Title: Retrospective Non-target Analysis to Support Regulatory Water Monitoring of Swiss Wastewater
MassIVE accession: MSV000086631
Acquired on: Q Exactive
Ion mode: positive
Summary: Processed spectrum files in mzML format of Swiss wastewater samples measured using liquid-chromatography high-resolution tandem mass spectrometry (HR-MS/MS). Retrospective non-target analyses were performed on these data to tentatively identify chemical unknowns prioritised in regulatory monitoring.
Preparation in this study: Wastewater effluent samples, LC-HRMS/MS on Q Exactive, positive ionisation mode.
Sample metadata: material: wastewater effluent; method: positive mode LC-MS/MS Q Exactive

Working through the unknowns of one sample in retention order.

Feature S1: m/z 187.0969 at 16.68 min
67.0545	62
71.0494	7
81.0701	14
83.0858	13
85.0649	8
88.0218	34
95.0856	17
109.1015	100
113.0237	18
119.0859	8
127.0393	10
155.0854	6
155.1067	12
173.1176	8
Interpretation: C9H15O4+; most likely C9H14O4 as [M+H]+. No structure assigned.
Fragment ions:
  m/z 67.0545 C5H7+ (loss of C4H8O4)
  m/z 71.0494 C4H7O+ (loss of C5H8O3)
  m/z 81.0701 C6H9+ (loss of C3H6O4)
  m/z 83.0858 C6H11+ (loss of C3H4O4)
  m/z 85.0649 C5H9O+ (loss of C4H6O3)
  m/z 95.0856 C7H11+ (loss of C2H4O4)
  m/z 109.1015 C8H13+ (loss of CH2O4)
  m/z 113.0237 C5H5O3+ (loss of C4H10O)
  m/z 127.0393 C6H7O3+ (loss of C3H8O)

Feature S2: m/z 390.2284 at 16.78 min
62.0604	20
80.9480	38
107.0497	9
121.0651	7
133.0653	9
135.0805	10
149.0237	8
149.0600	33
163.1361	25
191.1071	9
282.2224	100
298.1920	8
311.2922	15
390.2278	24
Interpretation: By mass alone: 135.0805 C9H11O+, 121.0651 C8H9O+, 107.0497 C7H7O+, 62.0604 C2H8NO+.

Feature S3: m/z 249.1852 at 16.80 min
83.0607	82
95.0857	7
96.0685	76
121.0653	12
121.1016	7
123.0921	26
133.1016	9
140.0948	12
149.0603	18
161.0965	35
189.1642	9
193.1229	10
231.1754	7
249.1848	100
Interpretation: Ion formula C16H25O2+; adduct and structure open. A better scan would help confirm this.

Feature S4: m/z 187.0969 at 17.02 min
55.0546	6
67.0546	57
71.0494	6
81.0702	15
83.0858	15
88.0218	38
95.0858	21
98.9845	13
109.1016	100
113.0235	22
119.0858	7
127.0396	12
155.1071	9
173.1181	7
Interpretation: C9H15O4+; most likely C9H14O4 as [M+H]+. No structure assigned.
Fragment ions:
  m/z 55.0546 C4H7+ (loss of C5H8O4)
  m/z 67.0546 C5H7+ (loss of C4H8O4)
  m/z 71.0494 C4H7O+ (loss of C5H8O3)
  m/z 81.0702 C6H9+ (loss of C3H6O4)
  m/z 83.0858 C6H11+ (loss of C3H4O4)
  m/z 95.0858 C7H11+ (loss of C2H4O4)
  m/z 109.1016 C8H13+ (loss of CH2O4)
  m/z 113.0235 C5H5O3+ (loss of C4H10O)
  m/z 127.0396 C6H7O3+ (loss of C3H8O)

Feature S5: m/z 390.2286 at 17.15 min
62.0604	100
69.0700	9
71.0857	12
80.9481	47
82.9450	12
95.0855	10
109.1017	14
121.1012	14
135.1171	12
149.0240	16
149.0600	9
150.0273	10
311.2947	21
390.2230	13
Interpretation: By mass alone: 135.1171 C10H15+, 121.1012 C9H13+, 109.1017 C8H13+, 95.0855 C7H11+, 71.0857 C5H11+, 69.0700 C5H9+, 62.0604 C2H8NO+.

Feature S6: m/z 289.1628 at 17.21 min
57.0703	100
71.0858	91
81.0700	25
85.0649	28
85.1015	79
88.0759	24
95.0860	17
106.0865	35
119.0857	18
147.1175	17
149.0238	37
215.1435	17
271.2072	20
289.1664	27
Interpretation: By mass alone: 147.1175 C11H15+, 119.0857 C9H11+, 106.0865 C4H12NO2+, 95.0860 C7H11+, 88.0759 C4H10NO+, 85.1015 C6H13+, 85.0649 C5H9O+, 81.0700 C6H9+, 71.0858 C5H11+, 57.0703 C4H9+.

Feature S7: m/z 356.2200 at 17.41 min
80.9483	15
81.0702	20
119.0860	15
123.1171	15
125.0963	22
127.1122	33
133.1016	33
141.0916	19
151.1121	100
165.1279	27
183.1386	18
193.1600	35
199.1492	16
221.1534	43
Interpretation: By mass alone: 165.1279 C11H17O+, 151.1121 C10H15O+, 141.0916 C8H13O2+, 133.1016 C10H13+, 127.1122 C8H15O+, 125.0963 C8H13O+, 123.1171 C9H15+, 119.0860 C9H11+, 81.0702 C6H9+.

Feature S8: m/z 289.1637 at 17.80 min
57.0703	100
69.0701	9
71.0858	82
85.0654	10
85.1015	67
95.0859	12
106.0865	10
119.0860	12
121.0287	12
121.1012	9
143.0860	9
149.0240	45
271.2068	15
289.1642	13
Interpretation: By mass alone: 143.0860 C11H11+, 121.1012 C9H13+, 119.0860 C9H11+, 106.0865 C4H12NO2+, 95.0859 C7H11+, 85.1015 C6H13+, 85.0654 C5H9O+, 71.0858 C5H11+, 69.0701 C5H9+, 57.0703 C4H9+.

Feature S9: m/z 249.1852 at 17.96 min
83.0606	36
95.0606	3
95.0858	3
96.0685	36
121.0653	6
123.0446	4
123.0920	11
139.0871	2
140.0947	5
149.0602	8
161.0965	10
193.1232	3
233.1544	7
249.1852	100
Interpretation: Ion formula C16H25O2+; adduct and structure open. A better scan would help confirm this.

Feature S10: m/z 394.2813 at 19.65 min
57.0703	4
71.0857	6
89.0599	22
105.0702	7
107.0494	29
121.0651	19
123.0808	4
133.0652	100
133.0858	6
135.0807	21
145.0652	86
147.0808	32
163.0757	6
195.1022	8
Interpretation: Tentative formulas, best first: C19H40NO7+, score 0.73. Top candidate: [M+NH4]+ of C19H36O7. Assuming C19H40NO7+: fragments: 195.1022 C11H15O3+, 163.0757 C10H11O2+, 147.0808 C10H11O+, 145.0652 C10H9O+, 135.0807 C9H11O+, 133.0858 C6H13O3+, 133.0652 C9H9O+, 123.0808 C8H11O+, 121.0651 C8H9O+, 107.0494 C7H7O+, 105.0702 C8H9+, 89.0599 C4H9O2+, 71.0857 C5H11+, 57.0703 C4H9+.
